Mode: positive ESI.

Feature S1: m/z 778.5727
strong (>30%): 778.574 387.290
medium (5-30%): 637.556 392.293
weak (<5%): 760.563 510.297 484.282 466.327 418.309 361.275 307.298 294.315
Tentatively the lipid PE O-40:6 (C45H80NO7P, [M+H]+). (p = 0.55). RT = 438 s.
Peak assignments: 361.275 C23H37O3+; 387.290 C25H39O3+; 392.293 C20H43NO4P+; 510.297 C27H45NO6P+; 637.556 C43H73O3+; 760.563 C45H79NO6P+ (H2O lost); 778.574 C45H81NO7P+ (precursor)

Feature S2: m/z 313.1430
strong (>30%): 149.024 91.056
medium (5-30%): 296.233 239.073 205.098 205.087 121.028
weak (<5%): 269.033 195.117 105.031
Likely Benzyl butyl phthalate, CCCCOC(=O)c1ccccc1C(=O)OCc1ccccc1 or a close isomer (C19H20O4, [M+H]+). This scan alone may not settle the call. (p = 0.79). RT = 448 s.
Peak assignments: 121.028 C7H5O2+; 149.024 C8H5O3+; 195.117 C15H15+; 205.087 C12H13O3+
Chance of each structure for C19H20O4 [M+H]+: Benzyl butyl phthalate, CCCCOC(=O)c1ccccc1C(=O)OCc1ccccc1, p=79%; not listed, p=21%

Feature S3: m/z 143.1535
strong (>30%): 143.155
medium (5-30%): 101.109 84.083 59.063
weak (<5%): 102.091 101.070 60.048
Best ion formula, uncertain: C8H19N2+. The call may need more than this one scan. RT = 451 s

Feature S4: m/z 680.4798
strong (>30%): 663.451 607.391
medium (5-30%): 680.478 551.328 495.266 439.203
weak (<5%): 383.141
[M+NH4]+ of C42H63O4P, probably Tris(2,4-di-tert-butylphenyl)phosphate, CC(C)(C)c1ccc(OP(=O)(Oc2ccc(C(C)(C)C)cc2C(C)(C)C)Oc2ccc(C(C)(C)C)cc2C(C)(C)C)c(C(C)(C)C)c1. (p = 0.73). RT = 454 s.
Peak assignments: 439.203 C26H32O4P+; 495.266 C30H40O4P+; 551.328 C34H48O4P+; 607.391 C38H56O4P+ (C4H11N lost); 663.451 C42H64O4P+ (NH3 lost); 680.478 C42H67NO4P+ (precursor)
Chance of each structure for C42H63O4P [M+NH4]+: Tris(2,4-di-tert-butylphenyl)phosphate, CC(C)(C)c1ccc(OP(=O)(Oc2ccc(C(C)(C)C)cc2C(C)(C)C)Oc2ccc(C(C)(C)C)cc2C(C)(C)C)c(C(C)(C)C)c1, p=73%; tris(3,5-ditert-butylphenyl) phosphate, CC(C)(C)c1cc(OP(=O)(Oc2cc(C(C)(C)C)cc(C(C)(C)C)c2)Oc2cc(C(C)(C)C)cc(C(C)(C)C)c2)cc(C(C)(C)C)c1, p=4%; not listed, p=23%

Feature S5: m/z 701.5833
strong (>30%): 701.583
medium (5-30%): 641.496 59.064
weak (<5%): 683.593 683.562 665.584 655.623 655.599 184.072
Best ion formula, uncertain: C43H77N2O5+. Another ion of the same compound would help confirm this. RT = 456 s

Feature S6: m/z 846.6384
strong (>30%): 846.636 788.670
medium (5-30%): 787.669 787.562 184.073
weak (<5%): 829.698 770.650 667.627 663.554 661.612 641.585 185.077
Best ion formula, uncertain: C48H90NNaO7P+. This scan alone may not settle the call. RT = 457 s

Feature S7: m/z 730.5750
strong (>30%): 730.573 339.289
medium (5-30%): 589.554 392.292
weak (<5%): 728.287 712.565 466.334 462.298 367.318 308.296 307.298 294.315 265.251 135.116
Tentatively the lipid PE O-36:2 (C41H80NO7P, [M+H]+). (p = 0.55). RT = 459 s.
Peak assignments: 294.315 C20H40N+; 339.289 C21H39O3+; 392.292 C20H43NO4P+; 462.298 C23H45NO6P+; 589.554 C39H73O3+; 730.573 C41H81NO7P+ (precursor)

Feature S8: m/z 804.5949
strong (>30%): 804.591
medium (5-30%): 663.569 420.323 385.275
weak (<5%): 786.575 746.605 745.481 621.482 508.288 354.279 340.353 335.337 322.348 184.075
Likely the lipid PE O-42:7 (C47H82NO7P, [M+H]+). (p = 0.74). RT = 461 s.
Peak assignments: 184.075 C5H15NO4P+; 385.275 C25H37O3+; 420.323 C22H47NO4P+; 804.591 C47H83NO7P+ (precursor)

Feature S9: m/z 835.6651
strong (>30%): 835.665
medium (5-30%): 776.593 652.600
Lipid SM 42:2;O2 (C47H93N2O6P, [M+Na]+); chains and positions are not fixed. (p = 0.95). RT = 462 s.
Peak assignments: 776.593 C44H84NNaO6P+ (C3H9N lost); 835.665 C47H93N2NaO6P+ (precursor)

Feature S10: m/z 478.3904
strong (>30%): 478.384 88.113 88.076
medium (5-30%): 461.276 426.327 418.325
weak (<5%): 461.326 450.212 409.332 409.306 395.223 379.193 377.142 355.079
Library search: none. Candidate ion formulas, none certain: C29H52NO4+ (40% of fragment height). By mass alone: 88.113 C5H14N+, 88.076 C4H10NO+. RT = 464 s

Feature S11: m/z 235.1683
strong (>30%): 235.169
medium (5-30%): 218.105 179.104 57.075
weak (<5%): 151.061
Best ion formula, uncertain: C15H23O2+. The call may need more than this one scan. RT = 467 s

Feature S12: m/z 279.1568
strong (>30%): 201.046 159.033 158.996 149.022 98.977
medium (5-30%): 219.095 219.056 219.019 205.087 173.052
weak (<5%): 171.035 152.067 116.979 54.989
Likely calcium adduct ion: CaC10H27N2O4+. (p = 0.73). RT = 467 s

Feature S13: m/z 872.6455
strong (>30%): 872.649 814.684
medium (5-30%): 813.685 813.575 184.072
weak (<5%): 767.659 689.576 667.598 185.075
Composition C50H92NNaO7P+; not identified further. RT = 470 s

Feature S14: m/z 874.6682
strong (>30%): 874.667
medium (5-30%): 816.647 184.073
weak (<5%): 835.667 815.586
Best ion formula, uncertain: C52H93NO7P+. RT = 470 s

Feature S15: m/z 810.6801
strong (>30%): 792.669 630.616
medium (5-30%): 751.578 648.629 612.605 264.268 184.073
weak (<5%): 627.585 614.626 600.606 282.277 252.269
Tentatively the lipid HexCer 42:2;O2 (C48H91NO8, [M+H]+). (p = 0.55). RT = 472 s.
Peak assignments: 184.073 C9H12O4+•; 264.268 C18H34N+; 630.616 C42H80NO2+; 648.629 C42H82NO3+; 792.669 C48H90NO7+ (H2O lost)

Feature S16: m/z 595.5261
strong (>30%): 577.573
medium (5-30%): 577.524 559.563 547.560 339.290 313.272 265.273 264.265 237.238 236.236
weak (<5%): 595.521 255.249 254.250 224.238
Best ion formula, uncertain: C37H71O5+. Much of the strong signal is not assigned to this ion. RT = 477 s

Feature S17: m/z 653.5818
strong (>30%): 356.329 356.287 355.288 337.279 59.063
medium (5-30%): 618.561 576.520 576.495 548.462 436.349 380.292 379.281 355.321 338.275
Best ion formula, uncertain: C39H77N2O5+. Another ion of the same compound would help confirm this. RT = 477 s

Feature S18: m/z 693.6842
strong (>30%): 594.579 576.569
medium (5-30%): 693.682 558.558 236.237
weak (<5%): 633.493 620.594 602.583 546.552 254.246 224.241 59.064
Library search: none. Candidate ion formulas, none certain: C44H89N2O3+ (66% of fragment height). RT = 480 s

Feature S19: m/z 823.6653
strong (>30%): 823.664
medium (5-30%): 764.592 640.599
Lipid SM 41:1;O2 (C46H93N2O6P, [M+Na]+); chains and positions are not fixed. (p = 0.95). RT = 480 s.
Peak assignments: 640.599 C41H79NNaO2+; 764.592 C43H84NNaO6P+ (C3H9N lost); 823.664 C46H93N2NaO6P+ (precursor)

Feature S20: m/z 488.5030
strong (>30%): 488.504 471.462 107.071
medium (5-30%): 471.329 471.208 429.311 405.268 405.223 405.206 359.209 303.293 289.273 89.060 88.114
Composition C30H66NO3+; not identified further. This scan alone may not settle the call. RT = 482 s

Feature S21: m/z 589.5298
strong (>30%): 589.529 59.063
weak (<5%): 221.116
Composition C37H69N2O3+; not identified further. Another ion of the same compound would help confirm this. RT = 487 s

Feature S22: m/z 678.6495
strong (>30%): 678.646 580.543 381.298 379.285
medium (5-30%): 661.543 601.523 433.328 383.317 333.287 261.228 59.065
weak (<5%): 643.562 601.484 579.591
Reads as inorganic or metal-containing ion. This scan alone may not settle the call. (p = 0.64). RT = 487 s

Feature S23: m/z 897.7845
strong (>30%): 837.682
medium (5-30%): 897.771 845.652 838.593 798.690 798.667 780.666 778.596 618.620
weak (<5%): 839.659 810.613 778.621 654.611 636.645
Best ion formula, uncertain: C53H105N2O8+. RT = 488 s

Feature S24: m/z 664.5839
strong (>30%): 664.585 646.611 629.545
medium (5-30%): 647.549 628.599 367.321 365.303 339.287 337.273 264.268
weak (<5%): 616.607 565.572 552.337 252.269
Composition C41H78NO5+; not identified further. This scan alone may not settle the call. RT = 490 s

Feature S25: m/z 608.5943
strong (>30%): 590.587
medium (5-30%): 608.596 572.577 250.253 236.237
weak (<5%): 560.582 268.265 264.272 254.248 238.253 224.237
Tentatively the lipid Cer 39:1;O2 (C39H77NO3, [M+H]+). (p = 0.62). RT = 492 s.
Peak assignments: 236.237 C16H30N+; 250.253 C17H32N+; 572.577 C39H74NO+ (2 H2O lost); 590.587 C39H76NO2+ (H2O lost); 608.596 C39H78NO3+ (precursor)

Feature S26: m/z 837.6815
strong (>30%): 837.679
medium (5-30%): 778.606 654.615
Likely the lipid SM 42:1;O2 (C47H95N2O6P, [M+Na]+). (p = 0.86). RT = 493 s.
Peak assignments: 778.606 C44H86NNaO6P+ (C3H9N lost); 837.679 C47H95N2NaO6P+ (precursor)

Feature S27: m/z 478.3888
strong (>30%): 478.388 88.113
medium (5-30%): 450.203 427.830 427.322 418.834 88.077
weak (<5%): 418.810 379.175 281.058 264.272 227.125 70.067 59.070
Best ion formula, uncertain: C29H52NO4+. This scan alone may not settle the call. (p = 0.71). RT = 497 s.
Peak assignments: 88.077 C4H10NO+; 88.113 C5H14N+; 478.388 C29H52NO4+ (precursor)

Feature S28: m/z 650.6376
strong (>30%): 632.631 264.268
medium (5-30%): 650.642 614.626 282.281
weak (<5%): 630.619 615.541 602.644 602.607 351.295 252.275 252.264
Best ion formula, uncertain: C42H82NO3+. What was isolated is the M+2 isotope of that ion. RT = 497 s

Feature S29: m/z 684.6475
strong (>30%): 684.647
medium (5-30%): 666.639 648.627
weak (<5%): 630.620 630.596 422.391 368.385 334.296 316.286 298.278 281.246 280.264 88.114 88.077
Tentatively the lipid Cer 42:0;O4 (C42H85NO5, [M+H]+). (p = 0.57). RT = 500 s.
Peak assignments: 280.264 C18H34NO+; 281.246 C18H33O2+; 316.286 C18H38NO3+; 334.296 C18H40NO4+; 630.620 C42H80NO2+ (3 H2O lost); 648.627 C42H82NO3+ (2 H2O lost); 666.639 C42H84NO4+ (H2O lost); 684.647 C42H86NO5+ (precursor)

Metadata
Sample origin: Homo sapiens
Treatment: peak exercise
Method: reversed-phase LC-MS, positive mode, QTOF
Material: plasma
Clinical group: scleroderma with PAH
Study: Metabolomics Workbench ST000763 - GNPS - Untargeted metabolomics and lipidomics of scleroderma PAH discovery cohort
